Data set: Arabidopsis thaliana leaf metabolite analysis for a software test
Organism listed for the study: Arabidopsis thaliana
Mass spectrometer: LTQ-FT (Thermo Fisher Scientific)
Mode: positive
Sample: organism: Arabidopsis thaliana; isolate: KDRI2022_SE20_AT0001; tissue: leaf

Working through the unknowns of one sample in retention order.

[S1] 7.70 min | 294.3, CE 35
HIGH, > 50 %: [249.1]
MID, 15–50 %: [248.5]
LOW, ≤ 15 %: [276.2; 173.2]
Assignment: Ion formula probably C15H36NO4+. This spectrum alone may not be enough to confirm it.

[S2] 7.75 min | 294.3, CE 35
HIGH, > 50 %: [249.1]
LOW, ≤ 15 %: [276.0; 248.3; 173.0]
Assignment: Ion formula probably C15H36NO4+. This spectrum alone may not be enough to confirm it.

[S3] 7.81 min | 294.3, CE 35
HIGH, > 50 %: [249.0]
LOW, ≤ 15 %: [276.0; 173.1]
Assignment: Ion formula probably C15H36NO4+. This spectrum alone may not be enough to confirm it.

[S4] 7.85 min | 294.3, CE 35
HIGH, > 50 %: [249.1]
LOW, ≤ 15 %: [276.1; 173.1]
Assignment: Ion formula probably C15H36NO4+. This spectrum alone may not be enough to confirm it.

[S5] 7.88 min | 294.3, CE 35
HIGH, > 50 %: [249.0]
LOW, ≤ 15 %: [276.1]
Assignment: Ion formula probably C15H36NO4+. This spectrum alone may not be enough to confirm it.

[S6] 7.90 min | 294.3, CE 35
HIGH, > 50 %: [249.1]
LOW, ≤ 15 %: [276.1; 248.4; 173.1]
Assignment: Ion formula probably C15H36NO4+. This spectrum alone may not be enough to confirm it.

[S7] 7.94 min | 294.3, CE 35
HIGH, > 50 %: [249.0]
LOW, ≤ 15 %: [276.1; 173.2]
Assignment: Ion formula probably C15H36NO4+. This spectrum alone may not be enough to confirm it.

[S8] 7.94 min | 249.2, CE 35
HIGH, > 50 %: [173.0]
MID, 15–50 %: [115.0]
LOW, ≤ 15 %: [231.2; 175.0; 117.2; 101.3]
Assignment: Ion formula probably C13H29O4+. This spectrum alone may not be enough to confirm it.

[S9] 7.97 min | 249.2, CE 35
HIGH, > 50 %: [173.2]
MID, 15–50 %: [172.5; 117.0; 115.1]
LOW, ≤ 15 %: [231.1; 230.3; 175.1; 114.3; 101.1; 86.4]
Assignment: Ion formula probably C13H29O4+. This spectrum alone may not be enough to confirm it.

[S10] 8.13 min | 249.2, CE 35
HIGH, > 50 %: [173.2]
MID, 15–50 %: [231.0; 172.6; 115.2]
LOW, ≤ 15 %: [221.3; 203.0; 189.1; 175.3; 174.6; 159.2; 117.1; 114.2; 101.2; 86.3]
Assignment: Ion formula probably C13H29O4+. This spectrum alone may not be enough to confirm it.

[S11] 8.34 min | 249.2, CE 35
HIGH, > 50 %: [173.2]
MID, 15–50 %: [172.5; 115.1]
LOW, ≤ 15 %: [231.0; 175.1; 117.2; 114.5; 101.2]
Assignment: Ion formula probably C13H29O4+. This spectrum alone may not be enough to confirm it.

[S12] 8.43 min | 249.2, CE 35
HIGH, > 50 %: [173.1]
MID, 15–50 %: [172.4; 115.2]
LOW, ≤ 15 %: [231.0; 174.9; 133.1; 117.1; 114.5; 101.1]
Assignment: Ion formula probably C13H29O4+. This spectrum alone may not be enough to confirm it.

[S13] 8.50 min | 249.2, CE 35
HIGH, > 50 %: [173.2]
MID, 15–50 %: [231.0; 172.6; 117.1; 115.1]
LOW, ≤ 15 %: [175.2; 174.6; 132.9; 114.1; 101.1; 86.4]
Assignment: Ion formula probably C13H29O4+. This spectrum alone may not be enough to confirm it.

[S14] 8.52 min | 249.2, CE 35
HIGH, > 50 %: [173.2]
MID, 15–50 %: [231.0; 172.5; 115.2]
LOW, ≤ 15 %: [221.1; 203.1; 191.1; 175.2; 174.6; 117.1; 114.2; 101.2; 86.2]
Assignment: Ion formula probably C13H29O4+. This spectrum alone may not be enough to confirm it.

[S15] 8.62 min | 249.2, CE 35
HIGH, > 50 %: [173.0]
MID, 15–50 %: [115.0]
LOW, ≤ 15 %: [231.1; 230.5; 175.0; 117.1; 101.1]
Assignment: Ion formula probably C13H29O4+. This spectrum alone may not be enough to confirm it.

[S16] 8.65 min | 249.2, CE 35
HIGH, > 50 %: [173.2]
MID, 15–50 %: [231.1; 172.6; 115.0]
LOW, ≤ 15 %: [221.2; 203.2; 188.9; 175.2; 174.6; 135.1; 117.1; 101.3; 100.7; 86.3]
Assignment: Ion formula probably C13H29O4+. This spectrum alone may not be enough to confirm it.

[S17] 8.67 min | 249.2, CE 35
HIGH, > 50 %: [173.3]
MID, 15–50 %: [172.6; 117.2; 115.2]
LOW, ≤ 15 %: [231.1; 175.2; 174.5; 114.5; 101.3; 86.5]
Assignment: Ion formula probably C13H29O4+. This spectrum alone may not be enough to confirm it.

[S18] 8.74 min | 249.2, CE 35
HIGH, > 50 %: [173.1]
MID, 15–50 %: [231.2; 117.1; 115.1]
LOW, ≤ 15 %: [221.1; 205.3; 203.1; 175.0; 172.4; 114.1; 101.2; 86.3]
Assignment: Ion formula probably C13H29O4+. This spectrum alone may not be enough to confirm it.

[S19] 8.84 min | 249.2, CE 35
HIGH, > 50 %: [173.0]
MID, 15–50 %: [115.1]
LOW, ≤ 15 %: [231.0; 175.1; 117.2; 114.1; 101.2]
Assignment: Ion formula probably C13H29O4+. This spectrum alone may not be enough to confirm it.

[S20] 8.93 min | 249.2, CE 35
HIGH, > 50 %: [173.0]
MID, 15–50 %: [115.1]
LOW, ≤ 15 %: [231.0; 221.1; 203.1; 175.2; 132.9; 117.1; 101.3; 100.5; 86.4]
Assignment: Ion formula probably C13H29O4+. This spectrum alone may not be enough to confirm it.

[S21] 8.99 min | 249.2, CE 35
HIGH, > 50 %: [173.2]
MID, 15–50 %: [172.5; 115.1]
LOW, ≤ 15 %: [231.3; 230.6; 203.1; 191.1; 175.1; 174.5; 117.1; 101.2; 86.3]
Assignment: Ion formula probably C13H29O4+. This spectrum alone may not be enough to confirm it.

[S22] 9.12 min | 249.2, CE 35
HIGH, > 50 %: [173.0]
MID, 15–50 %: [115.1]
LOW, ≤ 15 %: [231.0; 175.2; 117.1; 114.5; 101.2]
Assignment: Ion formula probably C13H29O4+. This spectrum alone may not be enough to confirm it.

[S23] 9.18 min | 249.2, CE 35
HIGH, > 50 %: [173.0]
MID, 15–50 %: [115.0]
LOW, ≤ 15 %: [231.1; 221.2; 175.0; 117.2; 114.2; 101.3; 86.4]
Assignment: Ion formula probably C13H29O4+. This spectrum alone may not be enough to confirm it.

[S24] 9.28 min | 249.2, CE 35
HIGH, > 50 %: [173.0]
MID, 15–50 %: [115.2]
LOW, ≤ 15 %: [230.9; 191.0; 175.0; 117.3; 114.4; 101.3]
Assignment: Ion formula probably C13H29O4+. This spectrum alone may not be enough to confirm it.

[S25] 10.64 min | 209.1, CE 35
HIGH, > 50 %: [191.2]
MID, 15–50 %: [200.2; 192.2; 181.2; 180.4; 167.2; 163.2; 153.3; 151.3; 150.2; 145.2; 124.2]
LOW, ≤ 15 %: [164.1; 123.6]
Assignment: Ion formula probably C9H13N4O2+. This spectrum alone may not be enough to confirm it.

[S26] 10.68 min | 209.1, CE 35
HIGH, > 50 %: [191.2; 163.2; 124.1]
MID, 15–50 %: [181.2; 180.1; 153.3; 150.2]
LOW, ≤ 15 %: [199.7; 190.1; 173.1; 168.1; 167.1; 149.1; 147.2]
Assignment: Ion formula probably C9H13N4O2+. This spectrum alone may not be enough to confirm it.

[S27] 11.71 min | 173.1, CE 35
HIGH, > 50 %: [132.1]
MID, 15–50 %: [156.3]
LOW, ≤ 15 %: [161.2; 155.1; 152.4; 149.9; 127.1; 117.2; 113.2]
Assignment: Ion formula probably C8H17N2O2+. This spectrum alone may not be enough to confirm it.

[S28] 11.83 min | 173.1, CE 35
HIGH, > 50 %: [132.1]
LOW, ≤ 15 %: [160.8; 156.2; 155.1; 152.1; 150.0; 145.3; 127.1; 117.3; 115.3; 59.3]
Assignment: Ion formula probably C8H17N2O2+. This spectrum alone may not be enough to confirm it.

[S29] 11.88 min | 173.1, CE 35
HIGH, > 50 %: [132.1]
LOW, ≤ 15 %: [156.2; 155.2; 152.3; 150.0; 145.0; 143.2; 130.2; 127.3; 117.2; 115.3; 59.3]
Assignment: Ion formula probably C8H17N2O2+. This spectrum alone may not be enough to confirm it.
